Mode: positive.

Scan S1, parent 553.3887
strong (>30%): 313.1799 [C15H30NaO3S+] 553.3894 [precursor]
medium (5-30%): 314.1808 312.1694
weak (<5%): 263.1961 [C15H28NaO2+] 315.1781 313.2578 [C19H37OS+]
Likely formula C30H58O5S ([M+Na]+, ion C30H58NaO5S+). Estimated probability 0.71. tR 9.4 min.
Chance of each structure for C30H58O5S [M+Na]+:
- Didodecyl 3,3'-sulphinylbispropionate, CCCCCCCCCCCCOC(=O)CC[S+]([O-])CCC(=O)OCCCCCCCCCCCC 0.37
- none of these 0.63

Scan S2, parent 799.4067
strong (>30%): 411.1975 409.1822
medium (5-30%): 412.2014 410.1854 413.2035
Ion formula probably C38H64NaO16+. Estimated probability 0.73. tR 2.3 min.

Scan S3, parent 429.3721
strong (>30%): 165.0902 [C10H13O2+] 429.3717 [precursor]
medium (5-30%): 219.1354 163.1111 [C11H15O+] 205.1214 [C13H17O2+] 177.0902 [C11H13O2+] 191.1052 [C12H15O2+] 149.0942 166.0934 175.1115 [C12H15O+] 233.1532 [C15H21O2+] 137.0952 [C9H13O+] 275.2007 [C18H27O2+]
weak (<5%): 427.3007 289.2137 [C19H29O2+] 215.1427 [C15H19O+] 201.1283 [C14H17O+] 206.1242 373.3062 247.1689 317.2438 204.1154
Likely formula C29H48O2 ([M+H]+, ion C29H49O2+). Estimated probability 0.73. tR 9.2 min.
Chance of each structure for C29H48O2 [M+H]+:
- Cc1c(C)c2c(c(C)c1O)CCC(C)(C=CCC(C)CCCC(C)CCCC(C)C)O2 0.16
- none of these 0.84

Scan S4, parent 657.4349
strong (>30%): 267.1212 [C14H19O5+] 323.1838 [C18H27O5+]
medium (5-30%): 163.1102 527.2991 [C31H43O7+] 415.1758 [C23H27O7+] 471.2364 [C27H35O7+] 324.1886 268.1258 433.1849 [C23H29O8+] 416.1759 107.0487 [C7H7O+] 219.1726 [C15H23O+] 149.0589 [C9H9O2+] 379.2473 [C22H35O5+] 528.3027 472.2390 220.1753 205.1219 [C13H17O2+]
weak (<5%): 489.2484 [C27H37O8+] 161.0795 269.1266 325.1904
[M+H]+ of C39H60O8; best candidate, uncertain: CC(C)(C)c1cc(CCC(=O)OCC(CO)(CO)COC(=O)CCc2cc(C(C)(C)C)c(O)c(C(C)(C)C)c2)cc(C(C)(C)C)c1O. Estimated probability 0.65. tR 7.4 min.
Chance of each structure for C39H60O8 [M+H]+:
- CC(C)(C)c1cc(CCC(=O)OCC(CO)(CO)COC(=O)CCc2cc(C(C)(C)C)c(O)c(C(C)(C)C)c2)cc(C(C)(C)C)c1O 0.65
- CC(C)(C)c1cc(CCC(=O)OCC(C)(COC(=O)CCc2cc(C(C)(C)C)c(O)c(C(C)(C)C)c2)C(O)O)cc(C(C)(C)C)c1O 0.07
- none of these 0.28

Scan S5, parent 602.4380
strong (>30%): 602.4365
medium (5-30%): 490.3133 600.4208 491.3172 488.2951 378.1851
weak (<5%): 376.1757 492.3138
Ion formula probably C34H61NNaO6+. This scan alone may not settle the call. tR 8.9 min.

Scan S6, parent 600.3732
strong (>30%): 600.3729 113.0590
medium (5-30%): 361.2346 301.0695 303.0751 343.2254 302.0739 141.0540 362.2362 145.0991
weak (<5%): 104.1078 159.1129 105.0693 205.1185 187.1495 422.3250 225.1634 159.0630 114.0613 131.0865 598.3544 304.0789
Fragments with one fitting formula: 131.0865 C10H11+, 104.1078 C5H14NO+. Formula: undetermined. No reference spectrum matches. tR 3.1 min.

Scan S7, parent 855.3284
strong (>30%): 319.1277 [C16H19N2O5+] 301.1164
medium (5-30%): 204.0638 337.1381 [C16H21N2O6+] 320.1307 259.1053 325.1154 357.1432 166.0869 [C9H12NO2+] 302.1208 205.0660 287.0518 [C10H11N2O8+] 260.1109 321.1330 273.1199
weak (<5%): 232.1297 [C9H18N3O4+] 335.1207 488.1774 172.0362 326.1164 303.1219 255.1062
Likely formula C41H50N4O16 ([M+H]+, ion C41H51N4O16+). Estimated probability 0.76. tR 2.8 min.

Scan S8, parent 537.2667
strong (>30%): 537.2656 [precursor] 359.2179 [C20H32NaO4+] 357.2025 [C20H30NaO4+]
medium (5-30%): 535.2508 358.2062 360.2202
weak (<5%): 203.0510 [C6H12NaO6+] 355.1882 [C20H28NaO4+] 133.0849 [C6H13O3+] 361.2232 217.1194 [C12H18NaO2+] 359.2815 341.2070 303.2368 287.1271
Likely formula C26H42O10 ([M+Na]+, ion C26H42NaO10+). Estimated probability 0.86. tR 3.3 min.

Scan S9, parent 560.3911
strong (>30%): 560.3905 [precursor]
medium (5-30%): 500.3701 [C29H51NNaO4+ (C2H4O2 lost)] 236.1276 [C13H18NO3+] 254.1379 448.2640 [C23H39NNaO6+] 388.2439 [C21H35NNaO4+] 501.3745 558.3746 197.0790 [C8H14NaO4+] 305.1703 [C16H26NaO4+] 190.1211 446.2480 [C23H37NNaO6+] 208.1320
weak (<5%): 389.2476 234.1097 [C11H17NNaO3+] 255.1402 449.2734 218.1166 336.1392 [C15H23NNaO6+] 252.1205 [C11H19NNaO4+] 334.1249 [C15H21NNaO6+] 386.2260
Likely formula C31H55NO6 ([M+Na]+, ion C31H55NNaO6+). Estimated probability 0.84. tR 8.3 min.

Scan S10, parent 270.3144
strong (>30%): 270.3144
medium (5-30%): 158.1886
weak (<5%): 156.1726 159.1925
The ion is C18H40N+. This scan alone may not settle the call. tR 5.4 min.

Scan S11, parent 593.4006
strong (>30%): 593.3989 [precursor]
medium (5-30%): 213.0738 [C8H14NaO5+] 591.3853 533.3805 [C30H54NaO6+ (C2H4O2 lost)] 534.3810 481.2744 [C24H42NaO8+] 167.0699 [C9H11O3+] 479.2618 [C24H40NaO8+] 195.0635 214.0762 421.2554 [C22H38NaO6+] 301.0693
weak (<5%): 482.2728 294.1308 531.3534 249.1111 193.0463 [C8H10NaO4+] 367.1321 269.1342
[M+Na]+ of C32H58O8; best candidate, uncertain: tris(2-ethylhexyl) 2-acetyloxypropane-1,2,3-tricarboxylate, CCCCC(CC)COC(=O)CC(CC(=O)OCC(CC)CCCC)(OC(C)=O)C(=O)OCC(CC)CCCC. Estimated probability 0.56. tR 8.7 min.
Chance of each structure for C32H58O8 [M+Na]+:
- tris(2-ethylhexyl) 2-acetyloxypropane-1,2,3-tricarboxylate, CCCCC(CC)COC(=O)CC(CC(=O)OCC(CC)CCCC)(OC(C)=O)C(=O)OCC(CC)CCCC 0.56
- CC(=O)OC(CC(=O)OCCCCCC(C)C)(CC(=O)OCCCCCC(C)C)C(=O)OCCCCCC(C)C 0.06
- none of these 0.38

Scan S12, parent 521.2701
strong (>30%): 521.2703 [precursor] 343.2216 [C20H32NaO3+] 519.2552 341.2069 [C20H30NaO3+]
medium (5-30%): 339.1901 [C20H28NaO3+] 203.0522 [C6H12NaO6+] 342.2101 345.2333 165.0895 [C8H14NaO2+] 319.1270 344.2283 340.1965
weak (<5%): 357.1995
Ion formula probably C26H42NaO9+. Estimated probability 0.64. tR 3.7 min.

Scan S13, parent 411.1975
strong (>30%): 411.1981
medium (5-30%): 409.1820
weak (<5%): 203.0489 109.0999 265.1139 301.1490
Ion formula probably C19H32NaO8+. This scan alone may not settle the call. tR 2.3 min.

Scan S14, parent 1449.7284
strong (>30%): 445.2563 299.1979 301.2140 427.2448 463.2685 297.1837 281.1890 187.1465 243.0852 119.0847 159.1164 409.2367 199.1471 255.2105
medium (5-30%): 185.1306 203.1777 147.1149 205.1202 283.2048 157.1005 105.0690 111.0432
Fragments with one fitting formula: 159.1164 C12H15+. Formula: undetermined. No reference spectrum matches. tR 3.9 min.

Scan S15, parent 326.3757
strong (>30%): 326.3753 [precursor]
medium (5-30%): 186.2203 [C12H28N+] 187.2221
Didecyl-dimethylammonium, CCCCCCCCCC[N+](C)(C)CCCCCCCCCC or a close isomer (C22H48N, [M]+). Estimated probability 0.96. tR 6.5 min.
Chance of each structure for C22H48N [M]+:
- Didecyl-dimethylammonium, CCCCCCCCCC[N+](C)(C)CCCCCCCCCC 0.96
- none of these 0.04

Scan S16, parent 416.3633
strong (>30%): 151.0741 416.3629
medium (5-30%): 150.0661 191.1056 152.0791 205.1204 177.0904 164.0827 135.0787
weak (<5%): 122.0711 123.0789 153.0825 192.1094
Candidate ion formulas, none certain: C26H46N3O+ (score 0.38, explains 81%). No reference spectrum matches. tR 9.6 min.

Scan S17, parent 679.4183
strong (>30%): 679.4160 [precursor]
medium (5-30%): 301.0678 [C14H14NaO6+]
weak (<5%): 325.2043 301.1756 [C17H26NaO3+]
Ion formula probably C39H60NaO8+. This scan alone may not settle the call. Estimated probability 0.73. tR 7.3 min.
Chance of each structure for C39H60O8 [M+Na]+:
- CC(C)(C)c1cc(CCC(=O)OCC(CO)(CO)COC(=O)CCc2cc(C(C)(C)C)c(O)c(C(C)(C)C)c2)cc(C(C)(C)C)c1O 0.33
- none of these 0.67

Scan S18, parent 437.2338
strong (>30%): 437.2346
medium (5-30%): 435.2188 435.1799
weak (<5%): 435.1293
Ion formula probably C28H29N4O+. tR 2.4 min.

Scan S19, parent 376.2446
strong (>30%): 376.2461 [precursor]
medium (5-30%): 316.2228 [C18H31NNaO2+ (C2H4O2 lost)] 264.1198 [C12H19NNaO4+] 136.1115 [C9H14N+] 143.0848 [C11H11+] 204.0968 182.1155 [C8H17NNaO2+]
weak (<5%): 189.0907 [C12H13O2+]
Likely formula C20H35NO4 ([M+Na]+, ion C20H35NNaO4+). Estimated probability 0.71. tR 6.7 min.

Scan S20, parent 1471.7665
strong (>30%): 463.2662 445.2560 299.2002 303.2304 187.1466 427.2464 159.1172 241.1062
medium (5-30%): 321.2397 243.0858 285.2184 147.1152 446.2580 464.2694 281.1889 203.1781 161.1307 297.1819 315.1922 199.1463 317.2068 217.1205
Fragments with one fitting formula: 159.1172 C12H15+. Formula: undetermined. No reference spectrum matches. tR 3.5 min.

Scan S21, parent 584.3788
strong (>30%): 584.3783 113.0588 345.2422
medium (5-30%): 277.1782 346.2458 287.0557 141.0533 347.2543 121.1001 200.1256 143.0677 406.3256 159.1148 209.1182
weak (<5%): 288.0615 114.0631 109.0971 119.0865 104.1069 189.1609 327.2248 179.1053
Fragments with one fitting formula: 119.0865 C9H11+, 104.1069 C5H14NO+. Formula: undetermined. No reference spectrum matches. tR 3.6 min.

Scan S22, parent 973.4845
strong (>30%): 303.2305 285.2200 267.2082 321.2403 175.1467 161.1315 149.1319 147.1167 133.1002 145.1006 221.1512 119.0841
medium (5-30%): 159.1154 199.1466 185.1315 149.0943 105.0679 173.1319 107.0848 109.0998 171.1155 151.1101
Fragments with one fitting formula: 147.1167 C11H15+. Formula: undetermined. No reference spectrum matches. tR 3.0 min.

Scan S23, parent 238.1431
strong (>30%): 178.1219 [C11H16NO+ (C2H4O2 lost)]
medium (5-30%): 238.1425 [precursor] 136.1109 [C9H14N+] 179.1249 109.0638 [C7H9O+] 148.0759 [C9H10NO+ (C4H10O2 lost)] 137.0952 [C9H13O+]
weak (<5%): 150.1258
Likely formula C13H19NO3 ([M+H]+, ion C13H20NO3+). Estimated probability 0.86. tR 4.3 min.

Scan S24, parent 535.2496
strong (>30%): 357.2021 [C20H30NaO4+] 359.2175 [C20H32NaO4+] 535.2494 [precursor]
medium (5-30%): 355.1879 [C20H28NaO4+] 358.2057 287.0527 203.0500 217.1205 201.0375 [C6H10NaO6+] 317.2089 133.0849 [C6H13O3+] 356.1888 360.2224
weak (<5%): 375.2166 218.1229 119.0864
Likely formula C26H40O10 ([M+Na]+, ion C26H40NaO10+). Estimated probability 0.81. tR 3.3 min.

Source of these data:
Organism: Capsicum annuum
Acquired on: maXis
Material: yellow leaf
Method: maXis QTOF, C18, positive mode
Study: 3D Nightshade MaXis
